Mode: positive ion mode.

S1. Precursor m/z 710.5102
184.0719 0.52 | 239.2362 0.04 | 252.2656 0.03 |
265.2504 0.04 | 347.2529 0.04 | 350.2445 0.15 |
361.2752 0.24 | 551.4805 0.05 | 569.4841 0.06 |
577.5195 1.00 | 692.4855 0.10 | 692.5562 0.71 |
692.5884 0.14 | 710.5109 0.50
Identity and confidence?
Ion formula C40H73NO7P+; adduct and structure open. A better scan would help confirm this. (p = 0.94). Retention 384 s.
Fragment ions: m/z 239.2362 C16H31O+; m/z 350.2445 C17H37NO4P+; m/z 361.2752 C23H37O3+; m/z 577.5195 C37H69O4+; m/z 710.5109 C40H73NO7P+ precursor

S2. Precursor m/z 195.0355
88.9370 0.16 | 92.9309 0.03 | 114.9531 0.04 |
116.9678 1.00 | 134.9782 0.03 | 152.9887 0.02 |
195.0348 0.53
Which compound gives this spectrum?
Likely inorganic or metal-containing ion. (p = 0.80). Retention 389 s.

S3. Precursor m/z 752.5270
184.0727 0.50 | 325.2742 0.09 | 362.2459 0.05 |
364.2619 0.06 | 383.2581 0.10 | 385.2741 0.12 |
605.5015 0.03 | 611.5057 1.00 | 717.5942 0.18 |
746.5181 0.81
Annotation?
Best ion formula, uncertain: C42H75NO8P+. A better scan would help confirm this. (p = 0.87). Retention 370 s.
Fragment ions: m/z 325.2742 C20H37O3+; m/z 362.2459 C18H37NO4P+; m/z 364.2619 C18H39NO4P+; m/z 611.5057 C40H67O4+

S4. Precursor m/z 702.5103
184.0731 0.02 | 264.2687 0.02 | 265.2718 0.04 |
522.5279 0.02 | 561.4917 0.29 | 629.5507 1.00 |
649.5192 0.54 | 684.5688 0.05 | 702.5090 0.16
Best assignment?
Ion formula C38H73NO8P+; adduct and structure open. Some main peaks are unassigned, so the spectrum may be mixed. Retention 367 s.

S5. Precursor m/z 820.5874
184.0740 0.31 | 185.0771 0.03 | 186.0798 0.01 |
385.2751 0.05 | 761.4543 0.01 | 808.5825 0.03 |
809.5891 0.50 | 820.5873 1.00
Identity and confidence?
Best ion formula, uncertain: C47H83NO8P+. Retention 368 s.

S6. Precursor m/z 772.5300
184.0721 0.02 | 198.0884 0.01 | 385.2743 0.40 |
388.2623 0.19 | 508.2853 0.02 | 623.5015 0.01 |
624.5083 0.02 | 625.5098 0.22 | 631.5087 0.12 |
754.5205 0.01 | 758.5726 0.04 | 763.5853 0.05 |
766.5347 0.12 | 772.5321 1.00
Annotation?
A weak lead: PE O-40:9, C45H74NO7P, [M+H]+. (p = 0.67). Retention 375 s.
Fragment ions: m/z 385.2743 C25H37O3+; m/z 508.2853 C27H43NO6P+; m/z 631.5087 C43H67O3+; m/z 772.5321 C45H75NO7P+ precursor

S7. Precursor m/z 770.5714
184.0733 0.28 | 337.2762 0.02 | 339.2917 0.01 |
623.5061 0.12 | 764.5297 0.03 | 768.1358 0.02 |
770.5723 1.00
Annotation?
Best ion formula, uncertain: C43H81NO8P+. Class: Glycerophospholipids. (p = 0.81). Retention 363 s.
Fragment ions: m/z 623.5061 C41H67O4+; m/z 770.5723 C43H81NO8P+ precursor

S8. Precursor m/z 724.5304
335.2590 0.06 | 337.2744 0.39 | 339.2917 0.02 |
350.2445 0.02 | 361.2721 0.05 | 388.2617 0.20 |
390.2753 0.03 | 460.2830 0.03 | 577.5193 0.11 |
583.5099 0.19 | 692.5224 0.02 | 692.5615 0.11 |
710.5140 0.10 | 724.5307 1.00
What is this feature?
A weak lead: PE O-36:5, C41H74NO7P, [M+H]+. (p = 0.69). Retention 384 s.
Fragment ions: m/z 335.2590 C21H35O3+; m/z 337.2744 C21H37O3+; m/z 339.2917 C21H39O3+; m/z 350.2445 C17H37NO4P+; m/z 388.2617 C20H39NO4P+; m/z 390.2753 C20H41NO4P+; m/z 460.2830 C23H43NO6P+; m/z 577.5193 C37H69O4+; m/z 583.5099 C39H67O3+; m/z 710.5140 C40H73NO7P+ loss of CH2; m/z 724.5307 C41H75NO7P+ precursor

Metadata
Organism or sample type: Rattus norvegicus
Preparation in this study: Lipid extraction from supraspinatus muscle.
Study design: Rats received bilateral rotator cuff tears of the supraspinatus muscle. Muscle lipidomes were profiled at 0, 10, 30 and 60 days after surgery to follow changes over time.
Material: supraspinatus muscle
Health: rotator cuff tear
Time: 30 days after surgery
Setting: right shoulder
Data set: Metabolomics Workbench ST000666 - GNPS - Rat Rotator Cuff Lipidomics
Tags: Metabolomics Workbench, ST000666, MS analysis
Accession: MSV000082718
